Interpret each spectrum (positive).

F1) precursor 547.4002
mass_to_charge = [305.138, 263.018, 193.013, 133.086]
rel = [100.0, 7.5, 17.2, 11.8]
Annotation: Likely formula C33H54O6 ([M+H]+, ion C33H55O6+). Confidence 0.96. Elutes at 83.6 min.
Candidates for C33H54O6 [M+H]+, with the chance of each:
Tris(2-ethylhexyl)trimellitate, CCCCC(CC)COC(=O)c1ccc(C(=O)OCC(CC)CCCC)c(C(=O)OCC(CC)CCCC)c1, p=25%
trioctyl benzene-1,2,4-tricarboxylate, CCCCCCCCOC(=O)c1ccc(C(=O)OCCCCCCCC)c(C(=O)OCCCCCCCC)c1, p=19%
tris(6-methylheptyl) benzene-1,2,4-tricarboxylate, CC(C)CCCCCOC(=O)c1ccc(C(=O)OCCCCCC(C)C)c(C(=O)OCCCCCC(C)C)c1, p=5%
not listed, p=51%
Peaks:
193.013: C9H5O5+
305.138: C17H21O5+

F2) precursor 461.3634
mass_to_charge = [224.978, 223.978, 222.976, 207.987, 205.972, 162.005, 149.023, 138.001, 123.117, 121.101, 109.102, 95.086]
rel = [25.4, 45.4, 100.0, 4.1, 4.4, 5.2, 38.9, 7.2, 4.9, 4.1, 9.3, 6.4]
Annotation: Small ions: 109.102 C8H13+, 95.086 C7H11+. Formula: undetermined. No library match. Elutes at 83.6 min.

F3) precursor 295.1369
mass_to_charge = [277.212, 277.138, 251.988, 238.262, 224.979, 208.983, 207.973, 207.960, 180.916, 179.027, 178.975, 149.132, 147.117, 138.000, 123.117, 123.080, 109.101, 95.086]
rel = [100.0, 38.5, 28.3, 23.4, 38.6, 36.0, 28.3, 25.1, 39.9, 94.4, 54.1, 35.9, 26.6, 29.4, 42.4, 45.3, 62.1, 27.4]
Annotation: Small ions: 149.132 C11H17+, 147.117 C11H15+, 123.117 C9H15+, 123.080 C8H11O+, 109.101 C8H13+, 95.086 C7H11+. Formula: undetermined. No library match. Elutes at 83.6 min.

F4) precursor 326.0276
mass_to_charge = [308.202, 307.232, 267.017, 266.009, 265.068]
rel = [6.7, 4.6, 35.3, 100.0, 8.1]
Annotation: Likely inorganic or metal-containing ion. This scan alone may not settle the call. Confidence 0.78. Elutes at 83.7 min.

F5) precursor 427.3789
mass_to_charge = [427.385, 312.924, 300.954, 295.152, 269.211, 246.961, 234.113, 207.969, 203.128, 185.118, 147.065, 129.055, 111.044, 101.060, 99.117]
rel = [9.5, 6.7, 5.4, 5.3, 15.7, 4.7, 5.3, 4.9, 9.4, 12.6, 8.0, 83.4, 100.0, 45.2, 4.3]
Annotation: Likely formula C26H50O4 ([M+H]+, ion C26H51O4+). Class: Fatty Acyls. Confidence 0.97. Elutes at 83.7 min.
Candidates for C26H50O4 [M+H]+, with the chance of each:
bis(8-methylnonyl) hexanedioate, CC(C)CCCCCCCOC(=O)CCCCC(=O)OCCCCCCCC(C)C, p=21%
didecyl hexanedioate, CCCCCCCCCCOC(=O)CCCCC(=O)OCCCCCCCCCC, p=8%
bis(5-methyl-2-propan-2-ylhexyl) hexanedioate, CC(C)CCC(COC(=O)CCCCC(=O)OCC(CCC(C)C)C(C)C)C(C)C, p=3%
not listed, p=68%
Peaks:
99.117: C7H15+
101.060: C5H9O2+
111.044: C6H7O2+
129.055: C6H9O3+
147.065: C6H11O4+
185.118: C10H17O3+
203.128: C10H19O4+
269.211: C16H29O3+ (loss of C10H22O)

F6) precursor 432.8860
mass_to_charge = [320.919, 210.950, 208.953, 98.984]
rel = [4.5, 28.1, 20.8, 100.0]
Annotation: Likely inorganic or metal-containing ion. Confidence 0.80. Elutes at 83.9 min.

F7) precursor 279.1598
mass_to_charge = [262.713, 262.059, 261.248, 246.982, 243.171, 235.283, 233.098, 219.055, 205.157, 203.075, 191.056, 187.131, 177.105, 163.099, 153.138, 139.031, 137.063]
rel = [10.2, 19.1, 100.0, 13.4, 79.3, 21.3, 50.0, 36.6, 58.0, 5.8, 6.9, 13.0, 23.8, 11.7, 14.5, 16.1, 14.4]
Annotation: Composition C16H23O4+; not identified further. This scan alone may not settle the call. Elutes at 84.0 min.

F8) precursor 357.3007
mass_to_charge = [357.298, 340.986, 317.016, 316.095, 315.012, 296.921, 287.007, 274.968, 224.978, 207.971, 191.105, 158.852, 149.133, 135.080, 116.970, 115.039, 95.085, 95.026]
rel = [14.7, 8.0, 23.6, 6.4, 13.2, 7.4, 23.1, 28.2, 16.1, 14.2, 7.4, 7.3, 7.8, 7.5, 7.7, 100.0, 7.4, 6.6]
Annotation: Likely formula C21H40O4 ([M+H]+, ion C21H41O4+). Elutes at 84.0 min.

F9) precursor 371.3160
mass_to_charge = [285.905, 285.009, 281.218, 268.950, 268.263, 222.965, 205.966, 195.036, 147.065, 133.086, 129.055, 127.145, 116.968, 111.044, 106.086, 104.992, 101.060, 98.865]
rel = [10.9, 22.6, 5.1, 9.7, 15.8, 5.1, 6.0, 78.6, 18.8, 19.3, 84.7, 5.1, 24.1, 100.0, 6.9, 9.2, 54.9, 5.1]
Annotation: [M+H]+ of C22H42O4; a weak lead is Di(2-ethylhexyl) adipate, CCCCC(CC)COC(=O)CCCCC(=O)OCC(CC)CCCC or something close to it. Confidence 0.69. Elutes at 84.1 min.
Candidates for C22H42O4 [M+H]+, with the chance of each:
Di(2-ethylhexyl) adipate, CCCCC(CC)COC(=O)CCCCC(=O)OCC(CC)CCCC, p=38%
Dioctyl adipate, CCCCCCCCOC(=O)CCCCC(=O)OCCCCCCCC, p=5%
not listed, p=57%
Peaks:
101.060: C5H9O2+
111.044: C6H7O2+
129.055: C6H9O3+
147.065: C6H11O4+

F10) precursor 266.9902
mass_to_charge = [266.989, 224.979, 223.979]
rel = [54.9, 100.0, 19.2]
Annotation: Likely inorganic or metal-containing ion. Confidence 0.80. Elutes at 84.2 min.

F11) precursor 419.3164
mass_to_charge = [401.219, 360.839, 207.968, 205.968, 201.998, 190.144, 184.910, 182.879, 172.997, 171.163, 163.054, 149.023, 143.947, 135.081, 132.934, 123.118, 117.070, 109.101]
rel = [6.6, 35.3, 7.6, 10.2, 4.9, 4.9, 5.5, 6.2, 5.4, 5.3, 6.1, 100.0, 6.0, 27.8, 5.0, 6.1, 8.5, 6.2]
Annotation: Likely formula C26H42O4 ([M+H]+, ion C26H43O4+). This scan alone may not settle the call. Confidence 0.81. Elutes at 84.3 min.
Candidates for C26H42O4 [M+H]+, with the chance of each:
Diisononyl phthalate, CC(C)CCCCCCOC(=O)c1ccccc1C(=O)OCCCCCCC(C)C, p=30%
Octyl decyl phthalate, CCCCCCCCCCOC(=O)c1ccccc1C(=O)OCCCCCCCC, p=3%
not listed, p=67%
Peaks:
109.101: C8H13+
117.070: C9H9+
123.118: C9H15+
135.081: C9H11O+
149.023: C8H5O3+
163.054: C13H7+

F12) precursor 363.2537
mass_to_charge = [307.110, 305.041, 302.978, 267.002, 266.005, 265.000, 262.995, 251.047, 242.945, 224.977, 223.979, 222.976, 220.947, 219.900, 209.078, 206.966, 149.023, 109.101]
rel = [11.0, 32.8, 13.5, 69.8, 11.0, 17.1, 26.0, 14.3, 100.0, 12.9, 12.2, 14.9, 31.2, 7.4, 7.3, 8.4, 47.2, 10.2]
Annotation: Ion formula probably C22H35O4+. Some main peaks are unassigned, so the spectrum may be mixed. Elutes at 84.4 min.

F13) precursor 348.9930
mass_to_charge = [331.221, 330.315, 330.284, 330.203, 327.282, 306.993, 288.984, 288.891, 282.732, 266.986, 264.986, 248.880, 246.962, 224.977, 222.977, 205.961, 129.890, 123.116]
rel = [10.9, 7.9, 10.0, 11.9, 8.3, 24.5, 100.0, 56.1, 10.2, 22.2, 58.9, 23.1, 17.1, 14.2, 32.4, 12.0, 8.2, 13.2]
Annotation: Likely inorganic or metal-containing ion. Confidence 0.80. Elutes at 84.5 min.

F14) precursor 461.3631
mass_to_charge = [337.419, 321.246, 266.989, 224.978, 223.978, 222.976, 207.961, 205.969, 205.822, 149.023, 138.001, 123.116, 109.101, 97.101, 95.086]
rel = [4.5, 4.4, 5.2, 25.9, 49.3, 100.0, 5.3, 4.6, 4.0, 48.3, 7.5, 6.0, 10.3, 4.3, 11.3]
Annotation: Small ions: 123.116 C9H15+, 109.101 C8H13+, 95.086 C7H11+. Formula: undetermined. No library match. Elutes at 84.7 min.

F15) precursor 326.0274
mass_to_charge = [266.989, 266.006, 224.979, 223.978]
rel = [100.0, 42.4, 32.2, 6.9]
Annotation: Likely inorganic or metal-containing ion. This scan alone may not settle the call. Confidence 0.78. Elutes at 84.7 min.

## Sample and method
Organism or sample type: Homo sapiens
Mass spectrometer: LTQ Orbitrap Velos
Sample metadata: material: cultured lung cells, lipid extract; strain: Calu-3; method: lipidomics LC-MS/MS, positive mode, C18 column, LTQ Orbitrap Velos; extract: MPLEx chloroform/methanol, organic phase (lipids); treatment: mock infection; time: 12 h
Data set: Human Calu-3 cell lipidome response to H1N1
